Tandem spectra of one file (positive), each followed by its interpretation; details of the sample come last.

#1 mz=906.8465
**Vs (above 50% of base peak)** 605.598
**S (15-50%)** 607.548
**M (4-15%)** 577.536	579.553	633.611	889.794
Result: Tentative composition C57H112NO6+. tR 1756 s.

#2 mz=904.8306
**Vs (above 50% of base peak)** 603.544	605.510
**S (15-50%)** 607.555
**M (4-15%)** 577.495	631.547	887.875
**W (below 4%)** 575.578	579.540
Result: The ion is C57H110NO6+. A better scan would help confirm this. tR 1734 s.

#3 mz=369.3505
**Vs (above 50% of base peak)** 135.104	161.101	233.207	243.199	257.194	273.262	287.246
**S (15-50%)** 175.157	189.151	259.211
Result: The ion is C27H45+. A better scan would help confirm this. Much of the strong signal is not assigned to this ion. tR 1723 s.

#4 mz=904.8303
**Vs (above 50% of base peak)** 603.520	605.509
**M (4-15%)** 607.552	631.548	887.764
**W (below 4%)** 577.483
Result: The ion is C57H110NO6+. A better scan would help confirm this. tR 1725 s.

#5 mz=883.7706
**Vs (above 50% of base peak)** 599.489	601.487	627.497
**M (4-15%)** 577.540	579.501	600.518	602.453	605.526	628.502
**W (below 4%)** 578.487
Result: Tentative composition C55H104NaO6+. A better scan would help confirm this. tR 1720 s.

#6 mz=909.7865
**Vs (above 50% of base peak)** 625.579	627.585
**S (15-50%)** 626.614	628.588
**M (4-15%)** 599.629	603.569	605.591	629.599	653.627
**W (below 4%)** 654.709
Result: The ion is C57H106NaO6+. A better scan would help confirm this. tR 1738 s.

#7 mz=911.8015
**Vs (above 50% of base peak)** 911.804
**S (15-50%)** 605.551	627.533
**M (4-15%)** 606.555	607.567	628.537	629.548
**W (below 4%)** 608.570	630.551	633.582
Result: Likely formula C57H108O6 ([M+Na]+, ion C57H108NaO6+). tR 1756 s.
Assigned peaks: 605.551 C39H73O4+; 607.567 C39H75O4+; 627.533 C39H72NaO4+; 633.582 C41H77O4+; 911.804 C57H108NaO6+ precursor

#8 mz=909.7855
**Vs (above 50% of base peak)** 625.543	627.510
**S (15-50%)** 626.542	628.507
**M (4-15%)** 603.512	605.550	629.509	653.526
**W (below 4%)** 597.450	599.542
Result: The ion is C57H106NaO6+. A better scan would help confirm this. tR 1727 s.

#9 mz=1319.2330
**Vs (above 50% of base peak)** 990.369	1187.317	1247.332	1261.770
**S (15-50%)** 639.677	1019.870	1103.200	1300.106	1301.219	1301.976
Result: Tentative composition C90H160NO4+. This ion alone may not settle the call. tR 1747 s.

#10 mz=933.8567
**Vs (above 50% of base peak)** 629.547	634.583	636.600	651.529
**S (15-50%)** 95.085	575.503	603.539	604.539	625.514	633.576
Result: Tentative composition C58H113N2O6+. A better scan would help confirm this. tR 1740 s.
Assigned peaks: 95.085 C7H11+; 575.503 C37H67O4+; 625.514 C36H69N2O6+; 629.547 C36H73N2O6+; 633.576 C36H77N2O6+; 651.529 C38H71N2O6+

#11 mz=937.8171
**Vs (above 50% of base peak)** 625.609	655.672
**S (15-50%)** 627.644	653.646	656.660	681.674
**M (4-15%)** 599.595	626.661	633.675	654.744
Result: Likely formula C59H110O6 ([M+Na]+, ion C59H110NaO6+). Likely class: Glycerolipids. A better scan would help confirm this. tR 1758 s.
Assigned peaks: 599.595 C38H79O4+; 627.644 C44H83O+; 653.646 C42H85O4+; 681.674 C44H89O4+

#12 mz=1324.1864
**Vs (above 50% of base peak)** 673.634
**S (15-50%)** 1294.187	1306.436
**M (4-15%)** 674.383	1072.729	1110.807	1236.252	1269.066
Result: The ion is C90H156NaO4+. This ion alone may not settle the call. Much of the strong signal is not assigned to this ion. tR 1754 s.

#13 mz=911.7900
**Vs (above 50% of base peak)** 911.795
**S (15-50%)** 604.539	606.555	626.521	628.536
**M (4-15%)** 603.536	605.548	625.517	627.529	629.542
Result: Tentative composition C57H106NaO6+. What was isolated is the M+2 isotope of that ion. tR 1727 s.

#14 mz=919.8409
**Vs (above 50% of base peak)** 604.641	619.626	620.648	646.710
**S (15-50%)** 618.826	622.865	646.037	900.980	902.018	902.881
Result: Tentative composition C57H111N2O6+. This ion alone may not settle the call. tR 1719 s.

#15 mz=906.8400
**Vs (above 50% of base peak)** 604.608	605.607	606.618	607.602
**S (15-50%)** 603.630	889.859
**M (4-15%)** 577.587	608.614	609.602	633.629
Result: Tentative composition C57H110NO6+. What was isolated is the M+2 isotope of that ion. tR 1726 s.

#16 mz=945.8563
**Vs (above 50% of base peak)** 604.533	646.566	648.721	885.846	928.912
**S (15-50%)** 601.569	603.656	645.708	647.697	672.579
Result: Tentative composition C59H113N2O6+. This ion alone may not settle the call. tR 1726 s.

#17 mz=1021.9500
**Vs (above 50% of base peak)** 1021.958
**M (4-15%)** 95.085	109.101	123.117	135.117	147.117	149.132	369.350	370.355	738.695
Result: Small ions: 149.132 C11H17+, 147.117 C11H15+, 135.117 C10H15+, 123.117 C9H15+, 109.101 C8H13+, 95.085 C7H11+. No formula scored well. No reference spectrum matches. tR 1750 s.

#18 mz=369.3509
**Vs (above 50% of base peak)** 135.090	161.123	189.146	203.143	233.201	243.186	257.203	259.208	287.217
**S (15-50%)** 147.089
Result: Tentative composition C27H45+. A better scan would help confirm this. Much of the strong signal is not assigned to this ion. tR 1743 s.

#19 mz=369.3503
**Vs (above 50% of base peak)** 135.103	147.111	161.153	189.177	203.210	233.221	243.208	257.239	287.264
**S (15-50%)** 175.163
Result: Tentative composition C27H45+. A better scan would help confirm this. Much of the strong signal is not assigned to this ion. tR 1751 s.

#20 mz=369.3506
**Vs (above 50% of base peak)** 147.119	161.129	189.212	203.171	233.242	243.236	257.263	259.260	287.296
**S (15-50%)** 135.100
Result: Tentative composition C27H45+. A better scan would help confirm this. Much of the strong signal is not assigned to this ion. tR 1732 s.

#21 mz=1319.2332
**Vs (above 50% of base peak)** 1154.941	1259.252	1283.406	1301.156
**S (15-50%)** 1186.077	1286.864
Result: Tentative composition C90H160NO4+. This ion alone may not settle the call. tR 1756 s.

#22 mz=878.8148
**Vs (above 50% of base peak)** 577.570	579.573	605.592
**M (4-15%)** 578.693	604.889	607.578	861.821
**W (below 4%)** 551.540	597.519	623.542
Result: Tentative composition C55H108NO6+. A better scan would help confirm this. tR 1735 s.

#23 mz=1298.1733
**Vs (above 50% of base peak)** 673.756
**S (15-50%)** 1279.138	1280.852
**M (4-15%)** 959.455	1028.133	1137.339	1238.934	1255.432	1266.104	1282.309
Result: Tentative composition C90H153O4+. This ion alone may not settle the call. tR 1759 s.

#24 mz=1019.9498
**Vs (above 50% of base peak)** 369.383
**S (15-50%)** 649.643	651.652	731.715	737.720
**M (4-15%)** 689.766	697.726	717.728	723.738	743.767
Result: Tentative composition C72H123O2+. A better scan would help confirm this. Much of the strong signal is not assigned to this ion. tR 1748 s.

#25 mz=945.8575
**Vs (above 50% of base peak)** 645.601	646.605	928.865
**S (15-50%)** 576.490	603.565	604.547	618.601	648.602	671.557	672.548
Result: Tentative composition C59H113N2O6+. This ion alone may not settle the call. tR 1735 s.

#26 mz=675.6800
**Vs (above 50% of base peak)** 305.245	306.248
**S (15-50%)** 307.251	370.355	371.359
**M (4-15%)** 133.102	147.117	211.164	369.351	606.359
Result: Small ions: 147.117 C11H15+, 133.102 C10H13+. No formula scored well. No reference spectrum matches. tR 1745 s.

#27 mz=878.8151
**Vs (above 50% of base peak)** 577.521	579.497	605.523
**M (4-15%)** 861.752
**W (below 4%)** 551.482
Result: Tentative composition C55H108NO6+. A better scan would help confirm this. tR 1725 s.

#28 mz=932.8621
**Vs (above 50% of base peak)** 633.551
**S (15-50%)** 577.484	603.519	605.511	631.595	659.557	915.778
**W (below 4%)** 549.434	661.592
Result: The ion is C59H114NO6+. tR 1754 s.

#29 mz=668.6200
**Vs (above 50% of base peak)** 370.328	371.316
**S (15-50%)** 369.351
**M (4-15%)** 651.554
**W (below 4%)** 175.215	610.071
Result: Tentative composition C41H82NO5+. A better scan would help confirm this. Much of the strong signal is not assigned to this ion. tR 1715 s.

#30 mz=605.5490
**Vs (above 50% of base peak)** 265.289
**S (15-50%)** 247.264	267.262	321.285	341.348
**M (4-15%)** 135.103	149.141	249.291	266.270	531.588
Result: Tentative composition C39H73O4+. tR 1721 s.

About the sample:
Mass spectrometer: LTQ Velos ETD
Preparation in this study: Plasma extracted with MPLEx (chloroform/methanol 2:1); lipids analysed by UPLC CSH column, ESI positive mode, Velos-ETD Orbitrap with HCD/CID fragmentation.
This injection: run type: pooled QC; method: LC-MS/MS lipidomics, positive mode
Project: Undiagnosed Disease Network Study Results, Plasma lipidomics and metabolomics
